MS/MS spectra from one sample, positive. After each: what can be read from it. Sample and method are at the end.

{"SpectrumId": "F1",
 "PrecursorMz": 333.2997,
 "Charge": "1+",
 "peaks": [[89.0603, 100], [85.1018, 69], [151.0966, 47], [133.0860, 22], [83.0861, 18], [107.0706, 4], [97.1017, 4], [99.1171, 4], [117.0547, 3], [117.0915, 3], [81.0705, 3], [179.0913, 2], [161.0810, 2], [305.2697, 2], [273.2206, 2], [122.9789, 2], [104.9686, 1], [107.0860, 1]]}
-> Tentatively 2-[2-(2-tridecoxyethoxy)ethoxy]ethanol, CCCCCCCCCCCCCOCCOCCOCCO or a related isomer (C19H40O4, [M+H]+). Confidence 0.52. It comes off at 657 s.
Assigned peaks: 83.0861 C6H11+; 85.1018 C6H13+; 97.1017 C7H13+; 107.0706 C4H11O3+; 151.0966 C6H15O4+
Candidates for C19H40O4 [M+H]+, with the chance of each: 2-[2-(2-tridecoxyethoxy)ethoxy]ethanol, CCCCCCCCCCCCCOCCOCCOCCO, p=0.52; 2-[2-[2-(11-methyldodecoxy)ethoxy]ethoxy]ethanol, CC(C)CCCCCCCCCCOCCOCCOCCO, p=0.04; other, p=0.44

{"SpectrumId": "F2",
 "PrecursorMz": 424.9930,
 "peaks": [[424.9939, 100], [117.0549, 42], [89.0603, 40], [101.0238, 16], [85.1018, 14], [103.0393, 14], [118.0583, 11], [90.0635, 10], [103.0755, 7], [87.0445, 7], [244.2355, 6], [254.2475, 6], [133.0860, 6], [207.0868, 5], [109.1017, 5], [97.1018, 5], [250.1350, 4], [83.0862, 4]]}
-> By mass alone: 133.0860 C6H13O3+, 117.0549 C5H9O3+, 109.1017 C8H13+, 103.0755 C5H11O2+, 103.0393 C4H7O3+, 101.0238 C4H5O3+, 97.1018 C7H13+, 89.0603 C4H9O2+, 87.0445 C4H7O2+, 85.1018 C6H13+, 83.0862 C6H11+. It comes off at 660 s.

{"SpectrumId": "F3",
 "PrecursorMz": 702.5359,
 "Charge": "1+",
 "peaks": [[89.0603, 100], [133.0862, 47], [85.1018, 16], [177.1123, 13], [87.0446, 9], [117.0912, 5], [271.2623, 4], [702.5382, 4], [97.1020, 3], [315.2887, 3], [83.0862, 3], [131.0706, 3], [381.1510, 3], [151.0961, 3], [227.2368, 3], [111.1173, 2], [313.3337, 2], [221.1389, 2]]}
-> C35H76NO12+; most likely C35H72O12 as [M+NH4]+. No structure assigned. Confidence 0.79. It comes off at 661 s.
Assigned peaks: 85.1018 C6H13+; 87.0446 C4H7O2+; 89.0603 C4H9O2+; 117.0912 C6H13O2+; 133.0862 C6H13O3+; 177.1123 C8H17O4+; 702.5382 C35H76NO12+ (precursor)
Candidates for C35H72O12 [M+NH4]+, with the chance of each: CCCCCCCCCCCCCOCCOCCOCCOCCOCCOCCOCCOCCOCCOCCOCCO, p=0.47; CC(C)CCCCCCCCCCOCCOCCOCCOCCOCCOCCOCCOCCOCCOCCOCCO, p=0.04; other, p=0.49

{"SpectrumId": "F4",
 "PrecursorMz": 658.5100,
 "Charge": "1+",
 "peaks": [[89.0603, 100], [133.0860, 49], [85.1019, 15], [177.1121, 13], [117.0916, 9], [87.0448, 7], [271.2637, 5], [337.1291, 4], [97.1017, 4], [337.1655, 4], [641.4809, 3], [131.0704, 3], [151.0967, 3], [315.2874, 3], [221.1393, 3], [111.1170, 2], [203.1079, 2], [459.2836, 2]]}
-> Tentatively C13-Alcohol-10-ethoxylate, CCCCCCCCCCCCCOCCOCCOCCOCCOCCOCCOCCOCCOCCOCCO or a related isomer (C33H68O11, [M+NH4]+). Class: Organooxygen compounds. Confidence 0.52. It comes off at 662 s.
Assigned peaks: 85.1019 C6H13+; 87.0448 C4H7O2+; 89.0603 C4H9O2+; 117.0916 C6H13O2+; 133.0860 C6H13O3+; 177.1121 C8H17O4+; 271.2637 C17H35O2+
Candidates for C33H68O11 [M+NH4]+, with the chance of each: C13-Alcohol-10-ethoxylate, CCCCCCCCCCCCCOCCOCCOCCOCCOCCOCCOCCOCCOCCOCCO, p=0.41; CC(C)CCCCCCCCCCOCCOCCOCCOCCOCCOCCOCCOCCOCCOCCO, p=0.05; other, p=0.54

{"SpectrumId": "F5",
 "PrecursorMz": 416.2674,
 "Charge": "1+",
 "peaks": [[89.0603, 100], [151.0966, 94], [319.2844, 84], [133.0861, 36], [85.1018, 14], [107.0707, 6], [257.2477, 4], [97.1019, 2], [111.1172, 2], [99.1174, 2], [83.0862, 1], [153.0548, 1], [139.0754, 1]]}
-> Likely 2-[2-(2-dodecoxyethoxy)ethoxy]ethyl hydrogen sulfate, CCCCCCCCCCCCOCCOCCOCCOS(=O)(=O)O or a close isomer (C18H38O7S, [M+NH4]+). Class: Organic sulfuric acids and derivatives. Confidence 0.70. It comes off at 664 s.
Assigned peaks: 85.1018 C6H13+; 89.0603 C4H9O2+; 107.0707 C4H11O3+; 133.0861 C6H13O3+; 151.0966 C6H15O4+; 319.2844 C18H39O4+ (loss of H3NO3S)
Candidates for C18H38O7S [M+NH4]+, with the chance of each: 2-[2-(2-dodecoxyethoxy)ethoxy]ethyl hydrogen sulfate, CCCCCCCCCCCCOCCOCCOCCOS(=O)(=O)O, p=0.70; other, p=0.30

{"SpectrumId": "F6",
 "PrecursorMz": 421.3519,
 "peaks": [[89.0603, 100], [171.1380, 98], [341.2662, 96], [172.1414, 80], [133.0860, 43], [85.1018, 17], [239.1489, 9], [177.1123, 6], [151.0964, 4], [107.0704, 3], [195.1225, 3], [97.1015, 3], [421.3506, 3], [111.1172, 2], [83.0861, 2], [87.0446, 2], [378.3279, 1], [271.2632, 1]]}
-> Tentative composition C23H49O6+. Confidence 0.70. It comes off at 665 s.
Assigned peaks: 85.1018 C6H13+; 171.1380 C10H19O2+; 239.1489 C10H23O6+; 421.3506 C23H49O6+ (precursor)
Candidates for C23H48O6 [M+H]+, with the chance of each: 2-[2-[2-[2-(2-tridecoxyethoxy)ethoxy]ethoxy]ethoxy]ethanol, CCCCCCCCCCCCCOCCOCCOCCOCCOCCO, p=0.11; other, p=0.89

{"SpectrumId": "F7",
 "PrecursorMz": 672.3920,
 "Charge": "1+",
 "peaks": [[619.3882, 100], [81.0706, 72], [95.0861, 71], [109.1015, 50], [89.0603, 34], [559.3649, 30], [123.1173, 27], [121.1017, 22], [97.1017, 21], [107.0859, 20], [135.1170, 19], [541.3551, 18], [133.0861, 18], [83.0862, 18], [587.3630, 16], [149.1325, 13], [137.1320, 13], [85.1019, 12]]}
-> By mass alone: 149.1325 C11H17+, 135.1170 C10H15+, 133.0861 C6H13O3+, 123.1173 C9H15+, 121.1017 C9H13+, 109.1015 C8H13+, 107.0859 C8H11+, 97.1017 C7H13+, 95.0861 C7H11+, 89.0603 C4H9O2+, 85.1019 C6H13+, 83.0862 C6H11+, 81.0706 C6H9+. It comes off at 672 s.

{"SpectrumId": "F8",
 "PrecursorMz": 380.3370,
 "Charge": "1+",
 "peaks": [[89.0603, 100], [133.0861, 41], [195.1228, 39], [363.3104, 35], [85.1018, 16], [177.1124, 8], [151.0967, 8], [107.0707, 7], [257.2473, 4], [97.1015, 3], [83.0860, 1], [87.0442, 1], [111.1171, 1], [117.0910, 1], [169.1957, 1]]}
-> Likely 3,6,9,12-Tetraoxatetracosan-1-ol, CCCCCCCCCCCCOCCOCCOCCOCCO or a close isomer (C20H42O5, [M+NH4]+). Class: Organooxygen compounds. Confidence 0.83. It comes off at 674 s.
Assigned peaks: 85.1018 C6H13+; 107.0707 C4H11O3+; 151.0967 C6H15O4+; 195.1228 C8H19O5+
Candidates for C20H42O5 [M+NH4]+, with the chance of each: 3,6,9,12-Tetraoxatetracosan-1-ol, CCCCCCCCCCCCOCCOCCOCCOCCO, p=0.83; 2-[2-[2-[2-(3-methylundecoxy)ethoxy]ethoxy]ethoxy]ethanol, CCCCCCCCC(C)CCOCCOCCOCCOCCO, p=0.06; other, p=0.11

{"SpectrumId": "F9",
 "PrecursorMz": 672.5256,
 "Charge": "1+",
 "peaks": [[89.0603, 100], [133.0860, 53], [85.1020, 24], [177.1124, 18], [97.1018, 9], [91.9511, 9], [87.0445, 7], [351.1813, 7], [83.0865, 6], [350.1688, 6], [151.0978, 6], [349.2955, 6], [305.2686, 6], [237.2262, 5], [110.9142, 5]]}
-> Tentatively CCCCCCCCCCCCCCOCCOCCOCCOCCOCCOCCOCCOCCOCCOCCO or a related isomer (C34H70O11, [M+NH4]+). Confidence 0.56. It comes off at 675 s.
Assigned peaks: 83.0865 C6H11+; 85.1020 C6H13+; 87.0445 C4H7O2+; 89.0603 C4H9O2+; 97.1018 C7H13+; 133.0860 C6H13O3+; 151.0978 C6H15O4+; 177.1124 C8H17O4+; 305.2686 C17H37O4+; 349.2955 C19H41O5+
Candidates for C34H70O11 [M+NH4]+, with the chance of each: CCCCCCCCCCCCCCOCCOCCOCCOCCOCCOCCOCCOCCOCCOCCO, p=0.56; other, p=0.44

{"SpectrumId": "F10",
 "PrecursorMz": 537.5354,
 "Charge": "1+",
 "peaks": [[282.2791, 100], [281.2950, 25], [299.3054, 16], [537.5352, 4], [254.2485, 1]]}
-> Likely N-[2-(hexadecanoylamino)ethyl]hexadecanamide, CCCCCCCCCCCCCCCC(=O)NCCNC(=O)CCCCCCCCCCCCCCC or a close isomer (C34H68N2O2, [M+H]+). Confidence 0.73. It comes off at 675 s.
Assigned peaks: 281.2950 C18H37N2+; 282.2791 C18H36NO+; 537.5352 C34H69N2O2+ (precursor)
Candidates for C34H68N2O2 [M+H]+, with the chance of each: N-[2-(hexadecanoylamino)ethyl]hexadecanamide, CCCCCCCCCCCCCCCC(=O)NCCNC(=O)CCCCCCCCCCCCCCC, p=0.73; 2-hexyl-N-[2-(2-hexyldecanoylamino)ethyl]decanamide, CCCCCCCCC(CCCCCC)C(=O)NCCNC(=O)C(CCCCCC)CCCCCCCC, p=0.04; other, p=0.23

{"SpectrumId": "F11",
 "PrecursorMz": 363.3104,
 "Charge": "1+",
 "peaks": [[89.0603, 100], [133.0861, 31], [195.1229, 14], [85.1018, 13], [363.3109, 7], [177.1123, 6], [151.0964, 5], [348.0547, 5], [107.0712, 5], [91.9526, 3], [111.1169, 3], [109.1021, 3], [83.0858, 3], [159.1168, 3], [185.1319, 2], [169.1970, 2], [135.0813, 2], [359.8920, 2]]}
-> Tentatively 3,6,9,12-Tetraoxatetracosan-1-ol, CCCCCCCCCCCCOCCOCCOCCOCCO or a related isomer (C20H42O5, [M+H]+). Confidence 0.57. It comes off at 676 s.
Assigned peaks: 85.1018 C6H13+; 107.0712 C4H11O3+; 151.0964 C6H15O4+; 195.1229 C8H19O5+; 363.3109 C20H43O5+ (precursor)
Candidates for C20H42O5 [M+H]+, with the chance of each: 3,6,9,12-Tetraoxatetracosan-1-ol, CCCCCCCCCCCCOCCOCCOCCOCCO, p=0.30; 2-[2-[2-[2-(3-methylundecoxy)ethoxy]ethoxy]ethoxy]ethanol, CCCCCCCCC(C)CCOCCOCCOCCOCCO, p=0.03; other, p=0.67

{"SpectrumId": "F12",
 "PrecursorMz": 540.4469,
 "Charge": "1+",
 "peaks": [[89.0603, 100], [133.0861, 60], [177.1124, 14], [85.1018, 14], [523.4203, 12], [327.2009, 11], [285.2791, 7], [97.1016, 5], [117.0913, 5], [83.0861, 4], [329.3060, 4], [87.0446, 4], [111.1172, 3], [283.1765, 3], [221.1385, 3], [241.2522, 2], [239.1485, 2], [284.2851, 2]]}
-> Tentatively CCCCCCCCCCCCCCOCCOCCOCCOCCOCCOCCOCCO or a related isomer (C28H58O8, [M+NH4]+). Confidence 0.52. It comes off at 677 s.
Assigned peaks: 83.0861 C6H11+; 85.1018 C6H13+; 97.1016 C7H13+; 117.0913 C6H13O2+; 285.2791 C18H37O2+
Candidates for C28H58O8 [M+NH4]+, with the chance of each: CCCCCCCCCCCCCCOCCOCCOCCOCCOCCOCCOCCO, p=0.52; other, p=0.48

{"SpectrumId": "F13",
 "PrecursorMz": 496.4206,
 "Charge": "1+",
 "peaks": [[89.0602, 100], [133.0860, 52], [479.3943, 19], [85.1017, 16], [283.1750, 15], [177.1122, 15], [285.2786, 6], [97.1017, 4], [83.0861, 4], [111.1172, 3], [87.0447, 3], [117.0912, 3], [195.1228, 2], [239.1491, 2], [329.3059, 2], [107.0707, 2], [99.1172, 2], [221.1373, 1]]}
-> Tentatively 3,6,9,12,15,18-Hexaoxadotriacontan-1-ol, CCCCCCCCCCCCCCOCCOCCOCCOCCOCCOCCO or a related isomer (C26H54O7, [M+NH4]+). Confidence 0.59. It comes off at 677 s.
Assigned peaks: 85.1017 C6H13+; 97.1017 C7H13+
Candidates for C26H54O7 [M+NH4]+, with the chance of each: 3,6,9,12,15,18-Hexaoxadotriacontan-1-ol, CCCCCCCCCCCCCCOCCOCCOCCOCCOCCOCCO, p=0.59; other, p=0.41

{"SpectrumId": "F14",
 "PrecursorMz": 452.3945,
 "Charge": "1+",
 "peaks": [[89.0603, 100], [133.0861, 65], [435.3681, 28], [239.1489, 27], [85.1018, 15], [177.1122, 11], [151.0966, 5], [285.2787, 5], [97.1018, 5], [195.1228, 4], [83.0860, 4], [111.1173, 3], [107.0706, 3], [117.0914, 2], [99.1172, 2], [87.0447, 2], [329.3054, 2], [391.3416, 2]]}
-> Likely CCCCCCCCCCCCCCOCCOCCOCCOCCOCCO or a close isomer (C24H50O6, [M+NH4]+). Confidence 0.73. It comes off at 678 s.
Assigned peaks: 85.1018 C6H13+; 97.1018 C7H13+; 151.0966 C6H15O4+; 195.1228 C8H19O5+; 239.1489 C10H23O6+; 435.3681 C24H51O6+ (loss of NH3)
Candidates for C24H50O6 [M+NH4]+, with the chance of each: CCCCCCCCCCCCCCOCCOCCOCCOCCOCCO, p=0.73; other, p=0.27

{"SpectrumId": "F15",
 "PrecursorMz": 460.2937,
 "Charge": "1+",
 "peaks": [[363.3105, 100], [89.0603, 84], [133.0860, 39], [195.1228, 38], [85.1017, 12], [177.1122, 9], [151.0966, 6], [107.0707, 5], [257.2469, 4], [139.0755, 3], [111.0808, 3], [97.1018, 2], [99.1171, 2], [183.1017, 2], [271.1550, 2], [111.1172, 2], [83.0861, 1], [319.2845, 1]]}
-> Composition C20H46NO8S+; not identified further. Confidence 0.99. It comes off at 679 s.
Assigned peaks: 85.1017 C6H13+; 89.0603 C4H9O2+; 107.0707 C4H11O3+; 133.0860 C6H13O3+; 151.0966 C6H15O4+; 177.1122 C8H17O4+; 195.1228 C8H19O5+

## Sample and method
Source given for the study: environmental samples
Acquired on: Q Exactive
Preparation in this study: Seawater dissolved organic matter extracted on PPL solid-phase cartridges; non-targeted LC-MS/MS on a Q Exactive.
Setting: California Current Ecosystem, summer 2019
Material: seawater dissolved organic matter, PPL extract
Extract: PPL solid-phase extraction
Project: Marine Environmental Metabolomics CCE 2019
